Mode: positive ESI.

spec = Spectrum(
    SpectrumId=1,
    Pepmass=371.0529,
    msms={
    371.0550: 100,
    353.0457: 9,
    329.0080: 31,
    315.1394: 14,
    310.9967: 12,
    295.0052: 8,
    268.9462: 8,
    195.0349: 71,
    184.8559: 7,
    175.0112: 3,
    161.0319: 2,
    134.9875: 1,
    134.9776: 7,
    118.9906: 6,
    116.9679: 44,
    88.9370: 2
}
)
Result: Likely metal adduct ion. Estimated probability 0.78. tR 60 s.

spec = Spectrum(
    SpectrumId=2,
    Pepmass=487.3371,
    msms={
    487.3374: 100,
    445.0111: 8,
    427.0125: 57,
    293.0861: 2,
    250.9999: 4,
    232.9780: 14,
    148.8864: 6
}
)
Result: Tentative composition C28H48NaO5+. This ion alone may not settle the call. tR 60 s.

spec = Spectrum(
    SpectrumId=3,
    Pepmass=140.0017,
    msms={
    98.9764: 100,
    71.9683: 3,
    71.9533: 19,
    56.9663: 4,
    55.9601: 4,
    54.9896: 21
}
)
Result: Likely inorganic or metal-containing ion. Estimated probability 0.80. tR 61 s.

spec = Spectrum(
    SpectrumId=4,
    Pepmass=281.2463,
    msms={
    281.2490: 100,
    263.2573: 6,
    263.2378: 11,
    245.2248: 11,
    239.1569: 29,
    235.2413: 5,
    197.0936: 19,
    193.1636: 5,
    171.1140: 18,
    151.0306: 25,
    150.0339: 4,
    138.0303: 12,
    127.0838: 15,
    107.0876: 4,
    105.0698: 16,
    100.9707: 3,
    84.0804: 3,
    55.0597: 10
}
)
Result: Losses from the precursor: H2O to 263.2378, CH2O2 to 235.2413. tR 61 s.

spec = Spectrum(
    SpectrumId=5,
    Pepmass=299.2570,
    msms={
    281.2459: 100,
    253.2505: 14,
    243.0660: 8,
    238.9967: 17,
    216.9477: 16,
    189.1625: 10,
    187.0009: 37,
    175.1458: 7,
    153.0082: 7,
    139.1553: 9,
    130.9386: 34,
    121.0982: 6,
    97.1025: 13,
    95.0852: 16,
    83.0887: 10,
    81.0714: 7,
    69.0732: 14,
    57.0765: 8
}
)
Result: The ion is C18H35O3+. A better scan would help confirm this. tR 61 s.

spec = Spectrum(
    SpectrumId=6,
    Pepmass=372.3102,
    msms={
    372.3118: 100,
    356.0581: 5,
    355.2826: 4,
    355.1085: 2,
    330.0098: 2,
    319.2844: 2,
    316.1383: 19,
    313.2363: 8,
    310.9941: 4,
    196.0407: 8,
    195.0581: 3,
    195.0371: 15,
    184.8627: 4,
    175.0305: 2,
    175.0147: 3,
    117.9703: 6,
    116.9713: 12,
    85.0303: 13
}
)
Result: The ion is C21H42NO4+. tR 61 s.

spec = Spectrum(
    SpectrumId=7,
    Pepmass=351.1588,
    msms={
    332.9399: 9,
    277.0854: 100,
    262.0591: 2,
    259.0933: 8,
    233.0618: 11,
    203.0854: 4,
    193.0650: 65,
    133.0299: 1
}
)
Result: Tentative composition C22H23O4+. Estimated probability 0.53. tR 64 s.
Assigned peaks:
  193.0650 C14H9O+ loss of C8H14O3
  277.0854 C18H13O3+ loss of C4H10O

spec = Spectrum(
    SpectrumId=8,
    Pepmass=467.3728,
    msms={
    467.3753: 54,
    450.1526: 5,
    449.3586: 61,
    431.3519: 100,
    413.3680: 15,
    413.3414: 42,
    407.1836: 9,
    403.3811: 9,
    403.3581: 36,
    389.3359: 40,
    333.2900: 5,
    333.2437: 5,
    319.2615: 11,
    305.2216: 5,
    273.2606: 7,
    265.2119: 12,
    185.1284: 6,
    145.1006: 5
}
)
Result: Tentative composition C28H51O5+. This ion alone may not settle the call. Estimated probability 0.51. tR 65 s.
Assigned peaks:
  145.1006 C11H13+
  403.3581 C27H47O2+ loss of CH2O2 + H2O
  413.3414 C28H45O2+ loss of 3 H2O
  431.3519 C28H47O3+ loss of 2 H2O
  467.3753 C28H51O5+ precursor

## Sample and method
Source given for the study: Homo sapiens/Rattus norvegicus
Run details: method: QTOF positive mode
Title: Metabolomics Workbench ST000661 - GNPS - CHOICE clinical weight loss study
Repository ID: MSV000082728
